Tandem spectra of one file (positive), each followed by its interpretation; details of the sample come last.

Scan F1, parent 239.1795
239.1803, 1000 precursor;
81.0338, 662;
193.1226, 491;
183.1171, 385 C14H15+;
197.1328, 333 C15H17+;
95.0493, 283;
83.0857, 282 C6H11+;
157.1015, 280 C12H13+;
119.0857, 260 C9H11+;
169.1015, 246 C13H13+;
81.0701, 217 C6H9+;
91.0543, 189 C7H7+;
175.1121, 179;
105.0700, 175 C8H9+;
129.0701, 161 C10H9+;
133.1014, 159 C10H13+;
171.1171, 152 C13H15+;
83.0494, 148;
93.0701, 144 C7H9+;
79.0546, 139 C6H7+;
147.1170, 138 C11H15+;
131.0857, 136 C10H11+;
111.0807, 124;
95.0856, 121 C7H11+;
109.0649, 117;
155.0860, 107 C12H11+;
159.1170, 91 C12H15+;
145.1014, 90 C11H13+
Call: The ion is C18H23+. This scan alone may not settle the call. Confidence 0.94. Retention 667 s.

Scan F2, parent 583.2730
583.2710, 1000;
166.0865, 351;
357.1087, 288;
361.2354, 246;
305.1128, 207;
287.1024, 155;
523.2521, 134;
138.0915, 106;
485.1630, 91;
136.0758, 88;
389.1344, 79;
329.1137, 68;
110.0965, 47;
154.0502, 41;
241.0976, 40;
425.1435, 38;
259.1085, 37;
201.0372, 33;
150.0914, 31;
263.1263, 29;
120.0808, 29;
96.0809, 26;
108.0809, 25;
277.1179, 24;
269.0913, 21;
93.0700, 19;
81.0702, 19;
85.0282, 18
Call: Losses from the precursor: C2H4O2 to 523.2521. Small ions: 154.0502 C7H8NO3+, 150.0914 C9H12NO+, 138.0915 C8H12NO+, 136.0758 C8H10NO+, 120.0808 C8H10N+, 110.0965 C7H12N+, 108.0809 C7H10N+, 96.0809 C6H10N+, 93.0700 C7H9+, 85.0282 C4H5O2+, 81.0702 C6H9+. Possible markers: 136.0758 (tyrosine immonium). Retention 632 s.

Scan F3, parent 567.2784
567.2783, 1000 precursor;
361.2356, 309 C20H34NaO4+;
493.2418, 101;
469.1689, 80 C20H30NaO11+;
263.1258, 42 C13H20NaO4+;
507.2585, 28;
395.1333, 25 C17H24NaO9+;
81.0702, 20 C6H9+;
389.2272, 17;
185.0423, 13 C6H10NaO5+
Call: C27H44NaO11+; most likely C27H44O11 as [M+Na]+. No structure assigned. Confidence 0.71. Retention 649 s.

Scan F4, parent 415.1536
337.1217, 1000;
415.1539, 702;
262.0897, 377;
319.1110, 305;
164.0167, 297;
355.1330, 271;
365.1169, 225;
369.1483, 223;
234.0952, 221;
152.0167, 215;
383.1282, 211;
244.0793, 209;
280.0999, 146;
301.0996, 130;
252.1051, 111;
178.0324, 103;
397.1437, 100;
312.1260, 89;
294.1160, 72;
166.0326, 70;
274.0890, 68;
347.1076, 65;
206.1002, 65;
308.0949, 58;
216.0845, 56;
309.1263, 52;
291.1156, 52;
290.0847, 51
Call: Losses from the precursor: H2O to 397.1437, CH4O to 383.1282, CH2O2 to 369.1483, C2H4O2 to 355.1330. Candidate ion formulas, none certain: C18H27N2O7S+ (score 0.76, explains 95%). The first would be C18H26N2O7S as [M+H]+. If C18H27N2O7S+: main product ions: 397.1437 C18H25N2O6S+, 383.1282 C17H23N2O6S+, 369.1483 C17H25N2O5S+, 365.1169 C17H21N2O5S+, 355.1330 C16H23N2O5S+, 347.1076 C17H19N2O4S+, 337.1217 C16H21N2O4S+, 319.1110 C16H19N2O3S+, 312.1260 C15H22NO4S+, 309.1263 C15H21N2O3S+, 308.0949 C15H18NO4S+, 301.0996 C16H17N2O2S+, 294.1160 C15H20NO3S+, 291.1156 C15H19N2O2S+, 290.0847 C15H16NO3S+, 280.0999 C14H18NO3S+, 274.0890 C15H16NO2S+, 262.0897 C14H16NO2S+, 252.1051 C13H18NO2S+, 234.0952 C13H16NOS+, 216.0845 C13H14NS+, 206.1002 C12H16NS+, 178.0324 C9H8NOS+, 166.0326 C8H8NOS+, 164.0167 C8H6NOS+, 152.0167 C7H6NOS+. Retention 661 s.

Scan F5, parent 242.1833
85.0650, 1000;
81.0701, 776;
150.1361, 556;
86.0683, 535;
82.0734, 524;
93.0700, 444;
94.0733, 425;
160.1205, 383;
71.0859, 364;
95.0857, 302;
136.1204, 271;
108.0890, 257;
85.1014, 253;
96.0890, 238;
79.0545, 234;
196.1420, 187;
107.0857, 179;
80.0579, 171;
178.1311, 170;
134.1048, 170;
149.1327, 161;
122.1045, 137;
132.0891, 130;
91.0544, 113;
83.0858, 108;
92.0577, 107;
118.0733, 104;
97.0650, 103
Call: The ion is C14H25O3+. What was isolated is the M+1 isotope of that ion. Retention 641 s.

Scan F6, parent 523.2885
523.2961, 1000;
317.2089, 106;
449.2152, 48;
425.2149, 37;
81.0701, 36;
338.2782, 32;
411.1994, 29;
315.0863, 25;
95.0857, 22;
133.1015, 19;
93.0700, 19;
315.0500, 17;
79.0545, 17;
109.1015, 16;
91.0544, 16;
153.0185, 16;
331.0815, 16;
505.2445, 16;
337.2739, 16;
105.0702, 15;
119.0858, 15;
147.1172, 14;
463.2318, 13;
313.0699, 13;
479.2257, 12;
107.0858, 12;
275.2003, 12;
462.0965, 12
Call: Small ions: 147.1172 C11H15+, 133.1015 C10H13+, 119.0858 C9H11+, 109.1015 C8H13+, 107.0858 C8H11+, 105.0702 C8H9+, 95.0857 C7H11+, 93.0700 C7H9+, 91.0544 C7H7+, 81.0701 C6H9+, 79.0545 C6H7+. Candidate ion formulas, none certain: C26H44NaO9+ (score 0.14, explains 83%). Retention 637 s.

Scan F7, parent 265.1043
265.1049, 1000 precursor;
95.0857, 191 C7H11+;
81.0702, 178 C6H9+;
109.1014, 132 C8H13+;
109.0650, 64 C7H9O+;
123.1169, 60 C9H15+;
93.0701, 57 C7H9+;
175.0215, 43;
119.0859, 43 C9H11+;
79.0546, 43 C6H7+;
145.1013, 38 C11H13+;
121.1014, 37 C9H13+;
107.0857, 35 C8H11+;
163.1121, 34 C11H15O+;
105.0701, 32 C8H9+;
131.0853, 32 C10H11+;
91.0544, 32 C7H7+;
159.1171, 31;
173.1327, 29;
135.1169, 27 C10H15+;
95.0492, 25 C6H7O+;
135.0807, 22 C9H11O+;
123.0806, 21 C8H11O+;
137.0966, 20 C9H13O+;
219.1387, 18;
133.1013, 18 C10H13+;
83.0492, 17 C5H7O+;
97.1014, 16 C7H13+
Call: C12H18NaO5+; most likely C12H18O5 as [M+Na]+. No structure assigned. Confidence 0.76. Retention 646 s.

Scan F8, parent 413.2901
189.1124, 1000 C9H17O4+;
125.0963, 772 C8H13O+;
97.1014, 738 C7H13+;
83.0858, 446 C6H11+;
293.2111, 429 C18H29O3+;
107.0857, 353 C8H11+;
81.0701, 241 C6H9+;
79.0545, 236 C6H7+;
227.1283, 199 C12H19O4+;
153.0913, 191 C9H13O2+;
93.0700, 185 C7H9+;
275.2006, 166;
171.1018, 163 C9H15O3+;
135.0805, 122 C9H11O+;
413.2924, 120 precursor;
95.0493, 117 C6H7O+;
109.1014, 109 C8H13+;
163.1120, 109 C11H15O+;
129.1277, 103 C8H17O+;
111.0442, 91 C6H7O2+;
133.0649, 90 C9H9O+;
95.0857, 89 C7H11+;
83.0494, 87 C5H7O+;
223.1331, 84 C13H19O3+;
91.0545, 82 C7H7+;
119.0856, 74 C9H11+;
105.0699, 73 C8H9+;
117.0700, 72 C9H9+
Call: C23H41O6+; most likely C23H40O6 as [M+H]+. No structure assigned. Confidence 0.71. Retention 651 s.

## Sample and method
Species named by the depositors: Solanum lycopersicum
MS platform: Q Exactive
Preparation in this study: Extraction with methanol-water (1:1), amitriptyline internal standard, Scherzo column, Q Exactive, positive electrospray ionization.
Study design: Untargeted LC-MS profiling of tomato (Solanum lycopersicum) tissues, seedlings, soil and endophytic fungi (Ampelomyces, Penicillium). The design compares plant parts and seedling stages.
Material: soil
Method: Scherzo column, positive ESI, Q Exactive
Extract: methanol-water (1:1)
Project: Tomato Endophyte Positive Mode
Repository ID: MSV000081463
